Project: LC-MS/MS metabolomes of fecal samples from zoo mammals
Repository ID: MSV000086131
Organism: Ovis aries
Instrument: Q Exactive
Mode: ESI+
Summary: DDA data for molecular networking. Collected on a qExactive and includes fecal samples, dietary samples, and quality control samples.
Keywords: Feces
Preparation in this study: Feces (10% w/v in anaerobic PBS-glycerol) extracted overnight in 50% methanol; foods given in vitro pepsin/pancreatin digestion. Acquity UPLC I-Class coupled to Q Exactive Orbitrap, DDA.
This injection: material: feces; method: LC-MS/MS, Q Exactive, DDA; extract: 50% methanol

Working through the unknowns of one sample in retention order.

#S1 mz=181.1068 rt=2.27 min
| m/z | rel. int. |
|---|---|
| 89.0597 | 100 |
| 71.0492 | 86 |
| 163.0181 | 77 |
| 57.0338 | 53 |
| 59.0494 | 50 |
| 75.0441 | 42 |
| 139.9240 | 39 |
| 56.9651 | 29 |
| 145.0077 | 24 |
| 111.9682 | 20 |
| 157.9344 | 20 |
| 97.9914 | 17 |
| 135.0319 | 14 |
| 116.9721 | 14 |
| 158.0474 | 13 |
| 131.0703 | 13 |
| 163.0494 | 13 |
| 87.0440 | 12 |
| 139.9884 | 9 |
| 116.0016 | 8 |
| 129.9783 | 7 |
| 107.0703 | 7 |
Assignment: Best ion formula, uncertain: C7H17O5+. A better scan would help confirm this.
Annotated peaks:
57.0338 C3H5O+
59.0494 C3H7O+
71.0492 C4H7O+
75.0441 C3H7O2+
87.0440 C4H7O2+ (loss of C3H10O3)
89.0597 C4H9O2+ (loss of C3H8O3)
107.0703 C4H11O3+ (loss of C3H6O2)
131.0703 C6H11O3+ (loss of CH6O2)

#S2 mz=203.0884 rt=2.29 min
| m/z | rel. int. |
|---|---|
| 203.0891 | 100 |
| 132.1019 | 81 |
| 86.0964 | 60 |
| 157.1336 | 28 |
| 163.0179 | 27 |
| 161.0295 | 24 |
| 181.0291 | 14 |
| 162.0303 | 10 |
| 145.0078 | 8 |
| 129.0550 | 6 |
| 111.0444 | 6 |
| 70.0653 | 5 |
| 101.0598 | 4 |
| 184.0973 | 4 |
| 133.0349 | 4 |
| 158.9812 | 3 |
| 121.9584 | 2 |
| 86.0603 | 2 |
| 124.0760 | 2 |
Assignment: Unassigned.

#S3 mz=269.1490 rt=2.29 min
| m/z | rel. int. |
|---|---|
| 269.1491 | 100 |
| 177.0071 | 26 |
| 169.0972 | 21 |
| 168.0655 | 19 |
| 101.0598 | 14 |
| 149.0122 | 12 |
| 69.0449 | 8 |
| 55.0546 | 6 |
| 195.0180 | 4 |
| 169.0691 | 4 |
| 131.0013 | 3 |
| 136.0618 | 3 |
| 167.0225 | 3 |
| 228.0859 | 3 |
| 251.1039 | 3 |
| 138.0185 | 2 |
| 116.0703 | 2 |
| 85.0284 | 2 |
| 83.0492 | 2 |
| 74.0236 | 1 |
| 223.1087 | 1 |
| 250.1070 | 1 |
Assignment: Small ions: 169.0972 C8H13N2O2+, 168.0655 C8H10NO3+, 136.0618 C5H6N5+, 116.0703 C5H10NO2+, 101.0598 C5H9O2+, 85.0284 C4H5O2+, 83.0492 C5H7O+, 69.0449 C3H5N2+, 55.0546 C4H7+.

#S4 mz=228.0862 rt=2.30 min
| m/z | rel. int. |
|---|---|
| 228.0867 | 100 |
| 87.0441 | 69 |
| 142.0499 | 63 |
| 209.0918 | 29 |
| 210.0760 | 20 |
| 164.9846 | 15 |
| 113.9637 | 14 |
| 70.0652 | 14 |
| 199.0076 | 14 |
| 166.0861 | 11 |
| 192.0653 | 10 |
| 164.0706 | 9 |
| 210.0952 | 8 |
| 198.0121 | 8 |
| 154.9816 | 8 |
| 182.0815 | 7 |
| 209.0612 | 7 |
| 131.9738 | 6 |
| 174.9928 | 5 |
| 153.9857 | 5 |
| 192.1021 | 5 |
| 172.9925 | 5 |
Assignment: Ion formula C10H14NO5+; adduct and structure open. A better scan would help confirm this.
Annotated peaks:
70.0652 C4H8N+
87.0441 C4H7O2+
142.0499 C6H8NO3+ (loss of C4H6O2)
164.0706 C9H10NO2+ (loss of CH2O2 + H2O)
166.0861 C9H12NO2+ (loss of CH2O3)
182.0815 C9H12NO3+ (loss of CH2O2)
192.0653 C10H10NO3+ (loss of 2 H2O)
210.0760 C10H12NO4+ (loss of H2O)
228.0867 C10H14NO5+ precursor

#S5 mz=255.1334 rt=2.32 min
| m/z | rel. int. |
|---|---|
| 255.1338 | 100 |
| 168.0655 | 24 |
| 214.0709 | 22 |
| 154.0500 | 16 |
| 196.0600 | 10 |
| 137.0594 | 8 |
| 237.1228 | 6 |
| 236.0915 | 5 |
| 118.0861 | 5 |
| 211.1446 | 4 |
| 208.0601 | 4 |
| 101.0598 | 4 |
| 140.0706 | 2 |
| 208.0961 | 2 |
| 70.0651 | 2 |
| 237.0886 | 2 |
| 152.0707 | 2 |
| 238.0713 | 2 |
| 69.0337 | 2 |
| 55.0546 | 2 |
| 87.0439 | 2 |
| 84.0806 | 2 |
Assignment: Best ion formula, uncertain: C12H19N2O4+. A better scan would help confirm this.
Chance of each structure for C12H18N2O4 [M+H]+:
pyrraline, NC(CCCCn1c(C=O)ccc1CO)C(=O)O: 0.32
none of these: 0.68
Annotated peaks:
55.0546 C4H7+
69.0337 C4H5O+
70.0651 C4H8N+
84.0806 C5H10N+
87.0439 C4H7O2+
101.0598 C5H9O2+
118.0861 C5H12NO2+
137.0594 C8H9O2+
140.0706 C7H10NO2+
152.0707 C8H10NO2+
154.0500 C7H8NO3+
168.0655 C8H10NO3+ (loss of C4H9NO)
196.0600 C9H10NO4+ (loss of C3H9N)
208.0961 C11H14NO3+ (loss of CH5NO)
211.1446 C11H19N2O2+ (loss of CO2)
237.1228 C12H17N2O3+ (loss of H2O)
255.1338 C12H19N2O4+ precursor

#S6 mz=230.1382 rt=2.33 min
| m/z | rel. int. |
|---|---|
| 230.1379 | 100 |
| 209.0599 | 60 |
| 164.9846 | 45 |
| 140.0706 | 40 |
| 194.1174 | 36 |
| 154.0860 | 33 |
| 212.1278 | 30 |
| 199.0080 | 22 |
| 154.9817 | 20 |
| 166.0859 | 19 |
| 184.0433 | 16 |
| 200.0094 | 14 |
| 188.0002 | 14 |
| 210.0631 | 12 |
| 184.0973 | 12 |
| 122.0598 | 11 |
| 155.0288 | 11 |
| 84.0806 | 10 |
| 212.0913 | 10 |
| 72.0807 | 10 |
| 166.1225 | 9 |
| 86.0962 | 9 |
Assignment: Best ion formula, uncertain: C11H20NO4+. The call may need more than this one scan.

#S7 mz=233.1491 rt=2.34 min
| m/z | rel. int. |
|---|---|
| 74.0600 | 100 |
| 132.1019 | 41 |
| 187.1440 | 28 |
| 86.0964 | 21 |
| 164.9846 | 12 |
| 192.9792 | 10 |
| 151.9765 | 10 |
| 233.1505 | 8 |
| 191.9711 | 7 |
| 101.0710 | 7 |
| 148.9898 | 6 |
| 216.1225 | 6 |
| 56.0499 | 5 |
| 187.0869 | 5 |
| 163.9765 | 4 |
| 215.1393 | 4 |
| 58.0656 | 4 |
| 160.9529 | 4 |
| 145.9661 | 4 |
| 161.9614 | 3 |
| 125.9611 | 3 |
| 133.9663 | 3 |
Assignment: Ion C10H21N2O4+, likely [M+H]+ of C10H20N2O4; structure open. Class: Carboxylic acids and derivatives.
Chance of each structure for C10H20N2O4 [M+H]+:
Threonylleucine, CC(C)CC(NC(=O)C(N)C(C)O)C(=O)O: 0.30
Thr-Ile, CCC(C)C(NC(=O)C(N)C(C)O)C(=O)O: 0.10
none of these: 0.60
Annotated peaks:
56.0499 C3H6N+
58.0656 C3H8N+
74.0600 C3H8NO+
86.0964 C5H12N+
101.0710 C4H9N2O+
132.1019 C6H14NO2+
187.1440 C9H19N2O2+ (loss of CH2O2)
215.1393 C10H19N2O3+ (loss of H2O)
216.1225 C10H18NO4+ (loss of NH3)
233.1505 C10H21N2O4+ precursor

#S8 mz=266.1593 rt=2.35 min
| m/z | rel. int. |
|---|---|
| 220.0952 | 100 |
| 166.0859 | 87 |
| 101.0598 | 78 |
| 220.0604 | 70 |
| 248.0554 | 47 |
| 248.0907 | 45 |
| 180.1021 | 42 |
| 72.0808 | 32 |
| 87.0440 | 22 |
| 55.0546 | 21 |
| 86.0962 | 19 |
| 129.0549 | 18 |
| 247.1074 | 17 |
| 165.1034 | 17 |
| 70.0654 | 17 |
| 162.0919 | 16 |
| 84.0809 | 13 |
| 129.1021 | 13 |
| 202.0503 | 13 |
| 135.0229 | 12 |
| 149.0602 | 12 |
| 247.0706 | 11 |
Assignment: Losses from the precursor: C6H12O6 to 86.0962. Small ions: 129.1021 C6H13N2O+, 101.0598 C5H9O2+, 87.0440 C4H7O2+, 86.0962 C5H12N+, 84.0809 C5H10N+, 72.0808 C4H10N+, 70.0654 C4H8N+, 55.0546 C4H7+.

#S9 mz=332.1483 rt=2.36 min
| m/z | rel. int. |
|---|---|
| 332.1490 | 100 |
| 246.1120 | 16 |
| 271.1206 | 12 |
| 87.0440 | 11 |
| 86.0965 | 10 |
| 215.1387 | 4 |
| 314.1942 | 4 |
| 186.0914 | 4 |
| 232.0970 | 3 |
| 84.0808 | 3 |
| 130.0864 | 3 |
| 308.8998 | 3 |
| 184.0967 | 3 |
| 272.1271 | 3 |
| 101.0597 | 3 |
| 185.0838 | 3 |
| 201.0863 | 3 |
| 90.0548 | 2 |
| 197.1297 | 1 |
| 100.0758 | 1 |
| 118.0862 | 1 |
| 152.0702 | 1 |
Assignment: Best ion formula, uncertain: C18H22NO5+. A better scan would help confirm this.
Annotated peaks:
84.0808 C5H10N+
86.0965 C5H12N+
87.0440 C4H7O2+
90.0548 C3H8NO2+
100.0758 C5H10NO+
101.0597 C5H9O2+
118.0862 C5H12NO2+
130.0864 C6H12NO2+
152.0702 C8H10NO2+
184.0967 C9H14NO3+
185.0838 C12H11NO+•
186.0914 C12H12NO+
232.0970 C13H14NO3+
246.1120 C14H16NO3+ (loss of C4H6O2)
271.1206 C16H17NO3+•
272.1271 C16H18NO3+ (loss of C2H4O2)
332.1490 C18H22NO5+ precursor

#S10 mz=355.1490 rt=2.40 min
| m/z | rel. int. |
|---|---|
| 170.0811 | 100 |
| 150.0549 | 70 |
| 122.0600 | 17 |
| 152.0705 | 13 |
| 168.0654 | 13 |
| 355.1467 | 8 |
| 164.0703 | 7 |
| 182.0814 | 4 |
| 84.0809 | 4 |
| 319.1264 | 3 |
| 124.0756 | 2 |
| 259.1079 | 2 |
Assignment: Ion C16H23N2O7+, likely [M+H]+ of C16H22N2O7; structure open.
Annotated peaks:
84.0809 C5H10N+
122.0600 C7H8NO+
150.0549 C8H8NO2+
152.0705 C8H10NO2+
164.0703 C9H10NO2+
168.0654 C8H10NO3+
170.0811 C8H12NO3+
182.0814 C9H12NO3+
355.1467 C16H23N2O7+ precursor

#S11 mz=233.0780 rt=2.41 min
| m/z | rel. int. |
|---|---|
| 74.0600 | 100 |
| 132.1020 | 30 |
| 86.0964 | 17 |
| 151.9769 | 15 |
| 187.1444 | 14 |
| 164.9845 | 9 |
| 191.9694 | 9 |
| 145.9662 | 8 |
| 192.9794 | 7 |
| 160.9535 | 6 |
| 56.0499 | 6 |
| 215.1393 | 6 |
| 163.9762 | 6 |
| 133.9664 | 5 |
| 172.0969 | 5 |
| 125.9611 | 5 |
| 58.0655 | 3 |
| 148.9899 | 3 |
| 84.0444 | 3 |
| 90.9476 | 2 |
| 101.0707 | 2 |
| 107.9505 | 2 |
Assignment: Likely inorganic or metal-containing ion. A better scan would help confirm this.

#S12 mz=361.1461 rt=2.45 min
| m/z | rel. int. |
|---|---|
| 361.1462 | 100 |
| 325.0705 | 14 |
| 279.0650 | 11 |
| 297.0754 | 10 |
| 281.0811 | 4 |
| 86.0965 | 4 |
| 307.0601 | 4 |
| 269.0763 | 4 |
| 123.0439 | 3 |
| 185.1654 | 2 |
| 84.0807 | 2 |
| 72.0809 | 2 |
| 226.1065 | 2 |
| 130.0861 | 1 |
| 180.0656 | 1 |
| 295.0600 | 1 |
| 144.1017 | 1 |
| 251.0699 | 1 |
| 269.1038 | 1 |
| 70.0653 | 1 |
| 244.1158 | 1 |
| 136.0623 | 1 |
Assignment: Small ions: 144.1017 C7H14NO2+, 130.0861 C6H12NO2+, 123.0439 C7H7O2+, 86.0965 C5H12N+, 84.0807 C5H10N+, 72.0809 C4H10N+, 70.0653 C4H8N+.

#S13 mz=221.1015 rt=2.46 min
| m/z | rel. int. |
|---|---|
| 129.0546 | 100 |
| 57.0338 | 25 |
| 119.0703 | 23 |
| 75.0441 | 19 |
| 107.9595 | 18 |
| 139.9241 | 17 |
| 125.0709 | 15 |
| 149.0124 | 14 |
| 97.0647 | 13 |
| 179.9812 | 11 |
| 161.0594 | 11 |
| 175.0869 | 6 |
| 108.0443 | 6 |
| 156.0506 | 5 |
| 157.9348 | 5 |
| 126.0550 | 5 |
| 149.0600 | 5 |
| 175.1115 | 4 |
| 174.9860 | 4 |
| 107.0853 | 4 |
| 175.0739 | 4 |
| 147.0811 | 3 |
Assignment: Ion C9H17O6+, likely [M+H]+ of C9H16O6; structure open.
Annotated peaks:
57.0338 C3H5O+
75.0441 C3H7O2+
97.0647 C6H9O+
107.0853 C8H11+
119.0703 C5H11O3+
129.0546 C6H9O3+ (loss of C3H8O3)
149.0600 C9H9O2+ (loss of H8O4)

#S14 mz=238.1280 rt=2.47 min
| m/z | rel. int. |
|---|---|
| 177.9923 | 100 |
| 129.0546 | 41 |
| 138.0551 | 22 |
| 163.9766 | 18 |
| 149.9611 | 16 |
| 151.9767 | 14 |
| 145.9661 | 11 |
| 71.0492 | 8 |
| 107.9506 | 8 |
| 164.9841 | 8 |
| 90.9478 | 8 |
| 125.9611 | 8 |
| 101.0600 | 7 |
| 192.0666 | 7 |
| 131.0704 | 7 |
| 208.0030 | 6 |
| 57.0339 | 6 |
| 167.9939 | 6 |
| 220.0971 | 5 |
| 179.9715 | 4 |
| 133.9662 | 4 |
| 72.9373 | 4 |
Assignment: Small ions: 131.0704 C6H11O3+, 101.0600 C5H9O2+, 71.0492 C4H7O+, 57.0339 C3H5O+.

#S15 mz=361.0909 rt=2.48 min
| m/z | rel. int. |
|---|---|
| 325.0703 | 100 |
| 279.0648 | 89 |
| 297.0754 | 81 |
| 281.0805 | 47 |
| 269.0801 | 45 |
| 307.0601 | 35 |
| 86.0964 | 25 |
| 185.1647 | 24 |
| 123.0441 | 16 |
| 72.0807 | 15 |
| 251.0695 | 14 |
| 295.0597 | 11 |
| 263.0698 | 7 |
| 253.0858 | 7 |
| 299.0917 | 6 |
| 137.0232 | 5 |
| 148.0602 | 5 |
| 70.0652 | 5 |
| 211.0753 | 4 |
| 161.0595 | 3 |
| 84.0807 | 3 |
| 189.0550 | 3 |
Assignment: Losses from the precursor: 2 H2O to 325.0703, 3 H2O to 307.0601, CH2O2 + H2O to 297.0754. Small ions: 123.0441 C7H7O2+, 86.0964 C5H12N+, 72.0807 C4H10N+.

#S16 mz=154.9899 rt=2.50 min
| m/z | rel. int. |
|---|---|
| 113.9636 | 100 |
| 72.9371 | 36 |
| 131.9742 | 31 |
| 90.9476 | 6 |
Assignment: Likely inorganic or metal-containing ion.

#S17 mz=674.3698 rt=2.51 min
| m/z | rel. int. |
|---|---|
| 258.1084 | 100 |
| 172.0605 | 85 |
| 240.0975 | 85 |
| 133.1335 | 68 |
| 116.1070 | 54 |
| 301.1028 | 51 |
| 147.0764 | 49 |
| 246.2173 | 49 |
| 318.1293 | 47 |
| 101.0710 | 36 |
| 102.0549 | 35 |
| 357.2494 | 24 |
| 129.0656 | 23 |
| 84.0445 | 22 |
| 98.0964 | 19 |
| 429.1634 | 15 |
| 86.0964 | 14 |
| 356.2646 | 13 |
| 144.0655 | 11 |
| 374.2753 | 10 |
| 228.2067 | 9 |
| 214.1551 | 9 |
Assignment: Small ions: 172.0605 C7H10NO4+, 147.0764 C5H11N2O3+, 144.0655 C6H10NO3+, 133.1335 C6H17N2O+, 129.0656 C5H9N2O2+, 116.1070 C6H14NO+, 102.0549 C4H8NO2+, 101.0710 C4H9N2O+, 98.0964 C6H12N+, 86.0964 C5H12N+, 84.0445 C4H6NO+.

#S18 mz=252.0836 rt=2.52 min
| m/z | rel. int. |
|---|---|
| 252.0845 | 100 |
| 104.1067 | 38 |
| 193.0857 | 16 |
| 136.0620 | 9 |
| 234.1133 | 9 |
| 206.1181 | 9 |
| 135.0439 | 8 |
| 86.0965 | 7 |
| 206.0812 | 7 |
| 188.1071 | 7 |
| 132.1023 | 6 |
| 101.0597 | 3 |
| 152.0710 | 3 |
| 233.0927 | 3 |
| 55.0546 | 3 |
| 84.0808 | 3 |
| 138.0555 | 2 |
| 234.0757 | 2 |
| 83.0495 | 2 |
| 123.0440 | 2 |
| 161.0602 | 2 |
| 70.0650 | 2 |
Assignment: Ion formula C10H15NNaO5+; adduct and structure open. Another ion of the same compound would help confirm this.

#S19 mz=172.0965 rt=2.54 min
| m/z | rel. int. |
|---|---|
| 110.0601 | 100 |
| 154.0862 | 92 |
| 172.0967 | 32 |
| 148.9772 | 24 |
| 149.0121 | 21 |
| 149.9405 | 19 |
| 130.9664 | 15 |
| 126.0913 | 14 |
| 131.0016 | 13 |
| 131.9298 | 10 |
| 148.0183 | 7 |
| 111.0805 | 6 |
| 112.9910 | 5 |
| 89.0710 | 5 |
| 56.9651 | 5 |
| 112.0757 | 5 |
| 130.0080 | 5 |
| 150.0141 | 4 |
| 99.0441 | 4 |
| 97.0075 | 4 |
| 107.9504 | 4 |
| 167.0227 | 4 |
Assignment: Ion C8H14NO3+, likely [M+H]+ of C8H13NO3; structure open.
Annotated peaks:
99.0441 C5H7O2+ (loss of C3H7NO)
110.0601 C6H8NO+ (loss of C2H6O2)
111.0805 C7H11O+ (loss of CH3NO2)
112.0757 C6H10NO+ (loss of C2H4O2)
126.0913 C7H12NO+ (loss of CH2O2)
154.0862 C8H12NO2+ (loss of H2O)
172.0967 C8H14NO3+ precursor

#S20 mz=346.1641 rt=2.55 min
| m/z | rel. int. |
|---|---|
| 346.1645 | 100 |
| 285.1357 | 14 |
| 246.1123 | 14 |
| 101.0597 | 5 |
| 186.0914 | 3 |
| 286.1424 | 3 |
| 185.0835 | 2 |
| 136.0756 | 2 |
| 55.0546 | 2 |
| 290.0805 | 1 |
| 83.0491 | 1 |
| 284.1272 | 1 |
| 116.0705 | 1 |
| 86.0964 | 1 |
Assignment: Tentative formulas, best first: C19H24NO5+, score 0.81. Under C19H24NO5+: main product ions: 284.1272 C17H18NO3+, 246.1123 C14H16NO3+, 186.0914 C12H12NO+, 136.0756 C8H10NO+, 116.0705 C5H10NO2+, 101.0597 C5H9O2+, 86.0964 C5H12N+, 83.0491 C5H7O+, 55.0546 C4H7+.

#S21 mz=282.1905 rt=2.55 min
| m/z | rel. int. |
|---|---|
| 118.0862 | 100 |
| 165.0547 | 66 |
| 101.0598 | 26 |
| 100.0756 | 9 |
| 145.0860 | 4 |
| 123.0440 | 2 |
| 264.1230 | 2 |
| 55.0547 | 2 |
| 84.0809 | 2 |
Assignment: Best ion formula, uncertain: C12H28NO6+. A better scan would help confirm this.
Annotated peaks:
101.0598 C5H9O2+

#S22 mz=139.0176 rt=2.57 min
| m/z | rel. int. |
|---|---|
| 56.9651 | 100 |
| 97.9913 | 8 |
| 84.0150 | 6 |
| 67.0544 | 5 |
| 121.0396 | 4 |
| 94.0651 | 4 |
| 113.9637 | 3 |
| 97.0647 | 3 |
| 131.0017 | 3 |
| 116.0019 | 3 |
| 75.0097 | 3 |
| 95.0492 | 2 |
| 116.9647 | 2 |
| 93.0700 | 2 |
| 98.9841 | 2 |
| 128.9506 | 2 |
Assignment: Reads as calcium adduct ion (CaC4H7N2O+).
